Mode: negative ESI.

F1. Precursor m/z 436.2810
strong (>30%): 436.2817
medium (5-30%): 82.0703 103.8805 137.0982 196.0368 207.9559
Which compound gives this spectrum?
Ion formula probably C21H43NO6P-. A better scan would help confirm this. RT 157 s. Collision energy 35.

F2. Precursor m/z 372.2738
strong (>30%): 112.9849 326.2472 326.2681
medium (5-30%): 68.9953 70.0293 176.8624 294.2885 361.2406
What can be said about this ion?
Composition C20H38NO5-; not identified further. A better scan would help confirm this. RT 158 s. Collision energy 35.
Annotated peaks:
m/z 70.0293 C3H4NO-
m/z 326.2681 C19H36NO3- (loss of CH2O2)

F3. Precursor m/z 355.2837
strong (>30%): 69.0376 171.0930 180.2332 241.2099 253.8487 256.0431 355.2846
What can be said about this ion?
Ion formula probably C21H39O4-. A better scan would help confirm this. Much of the strong signal is not assigned to this ion. RT 158 s. Collision energy 35.

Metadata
Species: Homo sapiens
Mass spectrometer: Obitrap ID-X Tribrid
Method: HILIC, negative ESI, metabolomics
Decomposition stage: Skeletonised
Clinical group: deceased body donor
Time: 790 days post-mortem
Material: tibial bone
Study: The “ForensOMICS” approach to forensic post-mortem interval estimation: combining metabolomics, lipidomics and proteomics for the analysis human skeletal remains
